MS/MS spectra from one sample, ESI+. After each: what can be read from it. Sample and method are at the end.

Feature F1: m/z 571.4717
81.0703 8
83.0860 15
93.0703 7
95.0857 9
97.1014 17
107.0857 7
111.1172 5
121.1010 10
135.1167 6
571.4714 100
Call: Tentative composition C37H63O4+. Elutes at 7.2 min.
Fragment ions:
571.4714: precursor
135.1167: C10H15+
121.1010: C9H13+
111.1172: C8H15+
107.0857: C8H11+
97.1014: C7H13+
95.0857: C7H11+
93.0703: C7H9+
83.0860: C6H11+
81.0703: C6H9+

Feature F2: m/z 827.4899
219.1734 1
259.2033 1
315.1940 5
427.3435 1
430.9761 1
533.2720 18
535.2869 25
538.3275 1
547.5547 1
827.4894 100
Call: Tentative composition C45H72NaO12+. Estimated probability 0.70. Elutes at 7.3 min.
Fragment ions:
827.4894: precursor
427.3435: C25H47O5+
259.2033: C16H28NaO+
219.1734: C15H23O+
Chance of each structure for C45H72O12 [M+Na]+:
CCC=CCC1C(=O)C=CC1CCCCCCCC(=O)OCC(COC1OC(CO)C(O)C(O)C1O)OC(=O)CCCCCCCC1C=CC(=O)C1CCCCC (in silico) (13%)
other (87%)

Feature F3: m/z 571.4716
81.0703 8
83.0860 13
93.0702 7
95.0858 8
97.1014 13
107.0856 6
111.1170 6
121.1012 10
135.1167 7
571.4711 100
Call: Tentative composition C37H63O4+. Elutes at 7.5 min.
Fragment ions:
571.4711: precursor
135.1167: C10H15+
121.1012: C9H13+
111.1170: C8H15+
107.0856: C8H11+
97.1014: C7H13+
95.0858: C7H11+
93.0702: C7H9+
83.0860: C6H11+
81.0703: C6H9+

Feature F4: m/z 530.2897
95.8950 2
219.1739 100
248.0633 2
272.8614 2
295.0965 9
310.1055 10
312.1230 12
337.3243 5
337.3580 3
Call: Tentative formulas, best first: C33H40NO5+ (75% of fragment height). Elutes at 6.8 min.

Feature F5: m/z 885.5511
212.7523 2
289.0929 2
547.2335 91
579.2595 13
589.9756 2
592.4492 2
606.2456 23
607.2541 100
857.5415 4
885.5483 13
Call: [M+H]+ of C55H72N4O6; a weak lead is Pheophytin-b, C=Cc1c(C)c2cc3nc(c4c5[nH]c(cc6nc(cc1[nH]2)C(C=O)=C6CC)c(C)c5C(=O)C4C(=O)OC)C(CCC(=O)OCC=C(C)CCCC(C)CCCC(C)CCCC(C)C)C3C or something close to it. Likely class: Tetrapyrroles and derivatives. Estimated probability 0.66. Elutes at 7.4 min.
Fragment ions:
885.5483: precursor
607.2541: C35H35N4O6+
606.2456: C35H34N4O6+•
579.2595: C34H35N4O5+
547.2335: C33H31N4O4+
Chance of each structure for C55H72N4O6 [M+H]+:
Pheophytin-b, C=Cc1c(C)c2cc3nc(c4c5[nH]c(cc6nc(cc1[nH]2)C(C=O)=C6CC)c(C)c5C(=O)C4C(=O)OC)C(CCC(=O)OCC=C(C)CCCC(C)CCCC(C)CCCC(C)C)C3C (66%)
other (34%)

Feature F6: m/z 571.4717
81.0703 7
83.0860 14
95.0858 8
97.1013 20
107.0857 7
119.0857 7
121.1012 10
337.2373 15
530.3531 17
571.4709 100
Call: Tentative composition C35H64NaO4+. Another ion of the same compound would help confirm this. Estimated probability 0.78. Elutes at 7.2 min.
Fragment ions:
571.4709: precursor
337.2373: C20H33O4+
121.1012: C9H13+
119.0857: C9H11+
107.0857: C8H11+
97.1013: C7H13+
95.0858: C7H11+
83.0860: C6H11+
81.0703: C6H9+

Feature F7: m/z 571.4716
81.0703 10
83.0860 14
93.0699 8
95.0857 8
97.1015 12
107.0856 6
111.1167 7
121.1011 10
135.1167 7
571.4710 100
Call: Tentative composition C37H63O4+. Elutes at 7.3 min.
Fragment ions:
571.4710: precursor
135.1167: C10H15+
121.1011: C9H13+
111.1167: C8H15+
107.0856: C8H11+
97.1015: C7H13+
95.0857: C7H11+
93.0699: C7H9+
83.0860: C6H11+
81.0703: C6H9+

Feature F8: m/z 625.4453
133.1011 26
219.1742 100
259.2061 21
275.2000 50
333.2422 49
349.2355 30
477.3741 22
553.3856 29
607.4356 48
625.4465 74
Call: Tentative composition C39H61O6+. Estimated probability 0.79. Elutes at 7.4 min.
Fragment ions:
625.4465: precursor
607.4356: C39H59O5+
553.3856: C35H53O5+
477.3741: C33H49O2+
349.2355: C21H33O4+
333.2422: C21H33O3+
275.2000: C18H27O2+
259.2061: C18H27O+
219.1742: C15H23O+
133.1011: C10H13+

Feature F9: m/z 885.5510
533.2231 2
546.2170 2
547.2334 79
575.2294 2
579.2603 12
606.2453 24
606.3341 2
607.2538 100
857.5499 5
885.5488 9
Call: [M+H]+ of C55H72N4O6; a weak lead is Pheophytin-b, C=Cc1c(C)c2cc3nc(c4c5[nH]c(cc6nc(cc1[nH]2)C(C=O)=C6CC)c(C)c5C(=O)C4C(=O)OC)C(CCC(=O)OCC=C(C)CCCC(C)CCCC(C)CCCC(C)C)C3C or something close to it. Estimated probability 0.67. Elutes at 7.4 min.
Fragment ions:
885.5488: precursor
607.2538: C35H35N4O6+
606.2453: C35H34N4O6+•
579.2603: C34H35N4O5+
547.2334: C33H31N4O4+
Chance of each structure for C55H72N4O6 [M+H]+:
Pheophytin-b, C=Cc1c(C)c2cc3nc(c4c5[nH]c(cc6nc(cc1[nH]2)C(C=O)=C6CC)c(C)c5C(=O)C4C(=O)OC)C(CCC(=O)OCC=C(C)CCCC(C)CCCC(C)CCCC(C)C)C3C (67%)
other (33%)

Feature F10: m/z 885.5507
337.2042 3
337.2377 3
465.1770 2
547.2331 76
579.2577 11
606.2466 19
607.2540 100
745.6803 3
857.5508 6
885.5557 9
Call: [M+H]+ of C55H72N4O6; a weak lead is Pheophytin-b, C=Cc1c(C)c2cc3nc(c4c5[nH]c(cc6nc(cc1[nH]2)C(C=O)=C6CC)c(C)c5C(=O)C4C(=O)OC)C(CCC(=O)OCC=C(C)CCCC(C)CCCC(C)CCCC(C)C)C3C or something close to it. Likely class: Tetrapyrroles and derivatives. Estimated probability 0.66. Elutes at 7.4 min.
Fragment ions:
885.5557: precursor
607.2540: C35H35N4O6+
606.2466: C35H34N4O6+•
579.2577: C34H35N4O5+
547.2331: C33H31N4O4+
Chance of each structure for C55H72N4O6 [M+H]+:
Pheophytin-b, C=Cc1c(C)c2cc3nc(c4c5[nH]c(cc6nc(cc1[nH]2)C(C=O)=C6CC)c(C)c5C(=O)C4C(=O)OC)C(CCC(=O)OCC=C(C)CCCC(C)CCCC(C)CCCC(C)C)C3C (66%)
other (34%)

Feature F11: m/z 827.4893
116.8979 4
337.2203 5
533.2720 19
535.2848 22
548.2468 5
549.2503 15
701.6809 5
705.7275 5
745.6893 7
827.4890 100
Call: Tentative composition C45H72NaO12+. A better scan would help confirm this. Estimated probability 0.69. Elutes at 7.5 min.
Fragment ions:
827.4890: precursor
535.2848: C27H44NaO9+
337.2203: C16H33O7+

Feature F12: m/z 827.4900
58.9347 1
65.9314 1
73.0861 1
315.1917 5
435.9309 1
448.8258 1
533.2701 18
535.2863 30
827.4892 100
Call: Tentative composition C45H72NaO12+. Estimated probability 0.70. Elutes at 7.4 min.
Fragment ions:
827.4892: precursor
535.2863: C27H44NaO9+
533.2701: C27H42NaO9+
315.1917: C18H28NaO3+
Chance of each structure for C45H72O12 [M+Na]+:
CCC=CCC1C(=O)C=CC1CCCCCCCC(=O)OCC(COC1OC(CO)C(O)C(O)C1O)OC(=O)CCCCCCCC1C=CC(=O)C1CCCCC (in silico) (13%)
other (87%)

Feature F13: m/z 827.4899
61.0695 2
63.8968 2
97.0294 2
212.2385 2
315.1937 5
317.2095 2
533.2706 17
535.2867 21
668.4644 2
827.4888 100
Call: Tentative composition C45H72NaO12+. Estimated probability 0.70. Elutes at 7.3 min.
Fragment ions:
827.4888: precursor
533.2706: C27H42NaO9+
97.0294: C5H5O2+
Chance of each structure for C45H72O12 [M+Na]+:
CCC=CCC1C(=O)C=CC1CCCCCCCC(=O)OCC(COC1OC(CO)C(O)C(O)C1O)OC(=O)CCCCCCCC1C=CC(=O)C1CCCCC (in silico) (13%)
other (87%)

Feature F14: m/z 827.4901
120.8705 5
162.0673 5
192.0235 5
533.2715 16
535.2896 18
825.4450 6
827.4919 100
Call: Tentative composition C45H72NaO12+. Estimated probability 0.51. Elutes at 7.3 min.
Fragment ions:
827.4919: precursor
162.0673: C10H10O2+•

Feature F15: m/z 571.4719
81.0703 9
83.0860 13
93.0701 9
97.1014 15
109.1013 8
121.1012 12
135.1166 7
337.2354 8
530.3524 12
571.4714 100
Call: Tentative composition C37H63O4+. Elutes at 7.2 min.
Fragment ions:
571.4714: precursor
337.2354: C20H33O4+
135.1166: C10H15+
121.1012: C9H13+
109.1013: C8H13+
97.1014: C7H13+
93.0701: C7H9+
83.0860: C6H11+
81.0703: C6H9+

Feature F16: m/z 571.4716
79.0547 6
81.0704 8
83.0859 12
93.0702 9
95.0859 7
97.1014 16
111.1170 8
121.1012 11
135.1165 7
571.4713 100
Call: Tentative composition C37H63O4+. Elutes at 7.3 min.
Fragment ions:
571.4713: precursor
135.1165: C10H15+
121.1012: C9H13+
111.1170: C8H15+
97.1014: C7H13+
95.0859: C7H11+
93.0702: C7H9+
83.0859: C6H11+
81.0704: C6H9+
79.0547: C6H7+

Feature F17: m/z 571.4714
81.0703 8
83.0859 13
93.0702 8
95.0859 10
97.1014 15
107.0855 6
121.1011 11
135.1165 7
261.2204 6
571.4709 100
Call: Tentative composition C37H63O4+. Elutes at 7.4 min.
Fragment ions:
571.4709: precursor
261.2204: C18H29O+
135.1165: C10H15+
121.1011: C9H13+
107.0855: C8H11+
97.1014: C7H13+
95.0859: C7H11+
93.0702: C7H9+
83.0859: C6H11+
81.0703: C6H9+

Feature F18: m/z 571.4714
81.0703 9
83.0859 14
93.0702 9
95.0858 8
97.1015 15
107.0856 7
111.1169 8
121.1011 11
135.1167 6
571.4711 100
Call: Tentative composition C37H63O4+. Elutes at 7.4 min.
Fragment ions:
571.4711: precursor
135.1167: C10H15+
121.1011: C9H13+
111.1169: C8H15+
107.0856: C8H11+
97.1015: C7H13+
95.0858: C7H11+
93.0702: C7H9+
83.0859: C6H11+
81.0703: C6H9+

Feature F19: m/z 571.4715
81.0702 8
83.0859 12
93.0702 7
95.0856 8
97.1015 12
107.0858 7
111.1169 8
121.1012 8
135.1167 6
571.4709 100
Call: Tentative composition C37H63O4+. Elutes at 7.3 min.
Fragment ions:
571.4709: precursor
135.1167: C10H15+
121.1012: C9H13+
111.1169: C8H15+
107.0858: C8H11+
97.1015: C7H13+
95.0856: C7H11+
93.0702: C7H9+
83.0859: C6H11+
81.0702: C6H9+

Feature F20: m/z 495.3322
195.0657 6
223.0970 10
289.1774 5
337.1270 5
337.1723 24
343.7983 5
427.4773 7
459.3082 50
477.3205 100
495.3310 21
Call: Tentative composition C28H47O7+. Estimated probability 0.53. Elutes at 5.7 min.
Fragment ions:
495.3310: precursor
477.3205: C28H45O6+
459.3082: C28H43O5+
223.0970: C12H15O4+
195.0657: C10H11O4+

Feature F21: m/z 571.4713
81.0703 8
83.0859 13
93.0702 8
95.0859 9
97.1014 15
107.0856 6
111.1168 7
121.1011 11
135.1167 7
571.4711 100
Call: Tentative composition C37H63O4+. Elutes at 7.4 min.
Fragment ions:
571.4711: precursor
135.1167: C10H15+
121.1011: C9H13+
111.1168: C8H15+
107.0856: C8H11+
97.1014: C7H13+
95.0859: C7H11+
93.0702: C7H9+
83.0859: C6H11+
81.0703: C6H9+

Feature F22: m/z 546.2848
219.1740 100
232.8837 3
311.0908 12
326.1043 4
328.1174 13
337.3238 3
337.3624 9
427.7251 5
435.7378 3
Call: Tentative formulas, best first: C33H40NO6+ (65% of fragment height). Elutes at 6.5 min.

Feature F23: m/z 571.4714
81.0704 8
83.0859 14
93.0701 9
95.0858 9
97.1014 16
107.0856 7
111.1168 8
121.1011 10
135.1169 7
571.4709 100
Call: Tentative composition C37H63O4+. Elutes at 7.4 min.
Fragment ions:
571.4709: precursor
135.1169: C10H15+
121.1011: C9H13+
111.1168: C8H15+
107.0856: C8H11+
97.1014: C7H13+
95.0858: C7H11+
93.0701: C7H9+
83.0859: C6H11+
81.0704: C6H9+

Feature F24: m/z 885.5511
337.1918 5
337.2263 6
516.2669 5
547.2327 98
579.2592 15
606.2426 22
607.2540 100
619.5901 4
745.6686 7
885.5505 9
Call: [M+H]+ of C55H72N4O6; a weak lead is Pheophytin-b, C=Cc1c(C)c2cc3nc(c4c5[nH]c(cc6nc(cc1[nH]2)C(C=O)=C6CC)c(C)c5C(=O)C4C(=O)OC)C(CCC(=O)OCC=C(C)CCCC(C)CCCC(C)CCCC(C)C)C3C or something close to it. Likely class: Tetrapyrroles and derivatives. Estimated probability 0.65. Elutes at 7.4 min.
Fragment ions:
885.5505: precursor
607.2540: C35H35N4O6+
579.2592: C34H35N4O5+
547.2327: C33H31N4O4+
516.2669: C34H34N3O2+
337.2263: C22H29N2O+
337.1918: C21H25N2O2+
Chance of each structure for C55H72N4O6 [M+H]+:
Pheophytin-b, C=Cc1c(C)c2cc3nc(c4c5[nH]c(cc6nc(cc1[nH]2)C(C=O)=C6CC)c(C)c5C(=O)C4C(=O)OC)C(CCC(=O)OCC=C(C)CCCC(C)CCCC(C)CCCC(C)C)C3C (65%)
other (35%)

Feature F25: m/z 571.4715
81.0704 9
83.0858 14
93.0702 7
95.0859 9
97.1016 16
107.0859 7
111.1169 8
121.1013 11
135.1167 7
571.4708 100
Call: Tentative composition C37H63O4+. Elutes at 7.2 min.
Fragment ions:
571.4708: precursor
135.1167: C10H15+
121.1013: C9H13+
111.1169: C8H15+
107.0859: C8H11+
97.1016: C7H13+
95.0859: C7H11+
93.0702: C7H9+
83.0858: C6H11+
81.0704: C6H9+

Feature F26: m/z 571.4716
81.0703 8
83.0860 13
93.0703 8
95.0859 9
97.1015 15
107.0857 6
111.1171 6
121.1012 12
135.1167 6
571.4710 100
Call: Tentative composition C37H63O4+. Elutes at 7.3 min.
Fragment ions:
571.4710: precursor
135.1167: C10H15+
121.1012: C9H13+
111.1171: C8H15+
107.0857: C8H11+
97.1015: C7H13+
95.0859: C7H11+
93.0703: C7H9+
83.0860: C6H11+
81.0703: C6H9+

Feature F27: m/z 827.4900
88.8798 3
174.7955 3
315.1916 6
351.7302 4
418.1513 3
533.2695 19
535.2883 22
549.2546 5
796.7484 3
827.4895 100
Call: Tentative composition C45H72NaO12+. A better scan would help confirm this. Estimated probability 0.68. Elutes at 7.4 min.
Fragment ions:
827.4895: precursor
533.2695: C27H42NaO9+
315.1916: C18H28NaO3+

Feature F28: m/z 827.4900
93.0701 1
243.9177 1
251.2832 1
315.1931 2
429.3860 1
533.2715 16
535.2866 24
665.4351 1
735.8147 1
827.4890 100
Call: Tentative composition C45H72NaO12+. Estimated probability 0.70. Elutes at 7.4 min.
Fragment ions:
827.4890: precursor
665.4351: C39H62NaO7+
535.2866: C27H44NaO9+
315.1931: C18H28NaO3+
93.0701: C7H9+
Chance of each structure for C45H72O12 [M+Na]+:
CCC=CCC1C(=O)C=CC1CCCCCCCC(=O)OCC(COC1OC(CO)C(O)C(O)C1O)OC(=O)CCCCCCCC1C=CC(=O)C1CCCCC (in silico) (13%)
other (87%)

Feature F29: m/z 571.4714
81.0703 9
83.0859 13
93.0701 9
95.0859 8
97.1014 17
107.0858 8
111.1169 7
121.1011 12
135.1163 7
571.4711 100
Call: Tentative composition C37H63O4+. Elutes at 7.4 min.
Fragment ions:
571.4711: precursor
135.1163: C10H15+
121.1011: C9H13+
111.1169: C8H15+
107.0858: C8H11+
97.1014: C7H13+
95.0859: C7H11+
93.0701: C7H9+
83.0859: C6H11+
81.0703: C6H9+

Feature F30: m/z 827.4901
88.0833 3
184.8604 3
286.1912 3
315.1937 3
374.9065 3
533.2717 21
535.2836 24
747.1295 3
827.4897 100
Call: Tentative composition C45H72NaO12+. A better scan would help confirm this. Elutes at 7.3 min.

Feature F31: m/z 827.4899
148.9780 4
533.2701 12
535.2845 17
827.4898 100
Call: Tentative composition C45H72NaO12+. Likely class: Fatty Acyls. Estimated probability 0.89. Elutes at 7.3 min.
Fragment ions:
827.4898: precursor
535.2845: C27H44NaO9+
533.2701: C27H42NaO9+
Chance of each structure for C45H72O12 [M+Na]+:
CCC=CCC1C(=O)C=CC1CCCCCCCC(=O)OCC(COC1OC(CO)C(O)C(O)C1O)OC(=O)CCCCCCCC1C=CC(O)C1CC=CCC (in silico) (10%)
other (90%)

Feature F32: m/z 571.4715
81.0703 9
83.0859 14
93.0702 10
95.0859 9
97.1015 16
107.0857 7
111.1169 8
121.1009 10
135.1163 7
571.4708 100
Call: Tentative composition C37H63O4+. Elutes at 7.3 min.
Fragment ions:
571.4708: precursor
135.1163: C10H15+
121.1009: C9H13+
111.1169: C8H15+
107.0857: C8H11+
97.1015: C7H13+
95.0859: C7H11+
93.0702: C7H9+
83.0859: C6H11+
81.0703: C6H9+

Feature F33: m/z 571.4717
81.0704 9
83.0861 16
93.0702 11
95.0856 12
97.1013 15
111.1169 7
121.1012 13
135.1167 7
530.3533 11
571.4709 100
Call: Tentative composition C37H63O4+. Elutes at 7.2 min.
Fragment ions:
571.4709: precursor
135.1167: C10H15+
121.1012: C9H13+
111.1169: C8H15+
97.1013: C7H13+
95.0856: C7H11+
93.0702: C7H9+
83.0861: C6H11+
81.0704: C6H9+

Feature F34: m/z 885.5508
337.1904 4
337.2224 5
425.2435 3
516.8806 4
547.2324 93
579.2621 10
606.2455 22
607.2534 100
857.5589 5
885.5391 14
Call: [M+H]+ of C55H72N4O6; a weak lead is Pheophytin-b, C=Cc1c(C)c2cc3nc(c4c5[nH]c(cc6nc(cc1[nH]2)C(C=O)=C6CC)c(C)c5C(=O)C4C(=O)OC)C(CCC(=O)OCC=C(C)CCCC(C)CCCC(C)CCCC(C)C)C3C or something close to it. Likely class: Tetrapyrroles and derivatives. Estimated probability 0.66. Elutes at 7.4 min.
Fragment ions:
857.5589: C54H73N4O5+
607.2534: C35H35N4O6+
606.2455: C35H34N4O6+•
579.2621: C34H35N4O5+
547.2324: C33H31N4O4+
337.2224: C17H29N4O3+
Chance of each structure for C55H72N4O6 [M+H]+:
Pheophytin-b, C=Cc1c(C)c2cc3nc(c4c5[nH]c(cc6nc(cc1[nH]2)C(C=O)=C6CC)c(C)c5C(=O)C4C(=O)OC)C(CCC(=O)OCC=C(C)CCCC(C)CCCC(C)CCCC(C)C)C3C (66%)
other (34%)

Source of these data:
Organism: Laurus nobilis
MS platform: Orbitrap Fusion
Study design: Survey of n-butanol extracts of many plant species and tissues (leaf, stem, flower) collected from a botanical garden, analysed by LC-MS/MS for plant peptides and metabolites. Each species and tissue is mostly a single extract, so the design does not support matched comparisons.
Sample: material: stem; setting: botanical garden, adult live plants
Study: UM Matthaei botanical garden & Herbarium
